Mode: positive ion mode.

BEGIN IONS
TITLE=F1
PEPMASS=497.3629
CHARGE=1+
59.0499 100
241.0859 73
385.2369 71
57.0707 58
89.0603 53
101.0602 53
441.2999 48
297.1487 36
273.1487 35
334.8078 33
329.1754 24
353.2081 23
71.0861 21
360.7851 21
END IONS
Low-mass fragments fit 101.0602 C5H9O2+, 89.0603 C4H9O2+, 71.0861 C5H11+. Possible markers: 89.0603 (polyethylene glycol unit). Formula: undetermined. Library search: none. tR 2272 s.

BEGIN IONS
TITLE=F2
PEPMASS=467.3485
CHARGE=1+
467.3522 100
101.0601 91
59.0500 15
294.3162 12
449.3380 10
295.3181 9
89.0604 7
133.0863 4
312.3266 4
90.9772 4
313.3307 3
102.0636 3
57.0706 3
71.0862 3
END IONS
Ranked ion formulas (unconfirmed): C26H47N2O5+ 0.89. Top candidate: [M+H]+ of C26H46N2O5. If C26H47N2O5+: fragments: 449.3380 C26H45N2O4+, 312.3266 C20H42NO+, 294.3162 C20H40N+, 101.0601 C5H9O2+, 59.0500 C3H7O+. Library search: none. tR 2275 s.

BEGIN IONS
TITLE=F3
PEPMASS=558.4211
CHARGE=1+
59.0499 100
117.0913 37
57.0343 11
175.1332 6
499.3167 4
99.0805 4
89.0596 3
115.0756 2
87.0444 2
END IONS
Tentatively PPG (9), CC(O)COC(C)COC(C)COC(C)COC(C)COC(C)COC(C)COC(C)COC(C)CO (C27H56O10, [M+NH4]+). Class: Organooxygen compounds. tR 2269 s.
Fragment ions: 57.0343: C3H5O+ | 59.0499: C3H7O+ | 117.0913: C6H13O2+ | 175.1332: C9H19O3+
Ranked candidates for C27H56O10 [M+NH4]+: PPG (9), CC(O)COC(C)COC(C)COC(C)COC(C)COC(C)COC(C)COC(C)COC(C)CO 0.58 | something else 0.42

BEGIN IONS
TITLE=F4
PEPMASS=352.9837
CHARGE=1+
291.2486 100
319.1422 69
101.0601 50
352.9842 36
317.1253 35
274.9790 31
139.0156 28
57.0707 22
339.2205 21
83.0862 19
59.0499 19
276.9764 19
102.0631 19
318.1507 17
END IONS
Low-mass fragments fit 101.0601 C5H9O2+, 83.0862 C6H11+. Formula: undetermined. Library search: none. tR 2258 s.

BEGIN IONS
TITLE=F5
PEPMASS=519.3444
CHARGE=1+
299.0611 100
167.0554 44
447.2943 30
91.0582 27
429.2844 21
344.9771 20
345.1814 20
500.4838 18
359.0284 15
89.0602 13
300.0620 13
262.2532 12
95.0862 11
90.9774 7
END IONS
Reads as siloxane background ion. tR 2272 s.

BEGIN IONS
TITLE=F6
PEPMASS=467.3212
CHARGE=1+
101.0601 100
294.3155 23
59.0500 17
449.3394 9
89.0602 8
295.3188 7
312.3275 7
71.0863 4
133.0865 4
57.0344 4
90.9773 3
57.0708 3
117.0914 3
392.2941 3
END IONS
Ion C23H47O9+, likely [M+H]+ of C23H46O9; structure open. tR 2273 s.
Fragment ions: 59.0500: C3H7O+ | 71.0863: C5H11+ | 89.0602: C4H9O2+ | 101.0601: C5H9O2+
Ranked candidates for C23H46O9 [M+H]+: CC(=O)OC(C)COC(C)COC(C)COC(C)COC(C)COC(C)COC(C)CO (in silico) 0.07 | CC(=O)OCC(C)OCC(C)OCC(C)OCC(C)OCC(C)OCC(C)OCC(C)O (in silico) 0.03 | something else 0.90

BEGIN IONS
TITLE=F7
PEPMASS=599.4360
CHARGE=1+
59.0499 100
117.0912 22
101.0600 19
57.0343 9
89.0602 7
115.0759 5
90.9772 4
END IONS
Tentatively CC(O)COC(C)COC(C)COC(C)COC(C)COCC(C)OCC(C)OCC(C)OCC(C)OCC(C)O or a related isomer (C30H62O11, [M+H]+). Class: Organooxygen compounds. tR 2263 s.
Fragment ions: 57.0343: C3H5O+ | 59.0499: C3H7O+ | 89.0602: C4H9O2+ | 101.0600: C5H9O2+ | 115.0759: C6H11O2+ | 117.0912: C6H13O2+
Ranked candidates for C30H62O11 [M+H]+: PPG (10), CC(O)COC(C)COC(C)COC(C)COC(C)COC(C)COC(C)COC(C)COC(C)COC(C)CO 0.30 | CC(O)COC(C)COC(C)COC(C)COC(C)COCC(C)OCC(C)OCC(C)OCC(C)OCC(C)O 0.13 | something else 0.57

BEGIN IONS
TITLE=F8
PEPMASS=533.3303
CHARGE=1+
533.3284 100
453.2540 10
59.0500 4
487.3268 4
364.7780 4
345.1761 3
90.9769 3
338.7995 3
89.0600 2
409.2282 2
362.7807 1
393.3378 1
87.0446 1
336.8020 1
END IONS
Precursor loses CH2O2 to 487.3268. Low-mass fragments fit 89.0600 C4H9O2+, 87.0446 C4H7O2+. Possible markers: 89.0600 (polyethylene glycol unit). Formula: undetermined. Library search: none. tR 2248 s.

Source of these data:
Source: Bathymodiolus brooksi
Acquired on: Q Exactive
Preparation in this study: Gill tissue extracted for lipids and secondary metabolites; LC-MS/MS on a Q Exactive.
Material: gill tissue
Title: Bathymodiolus comp
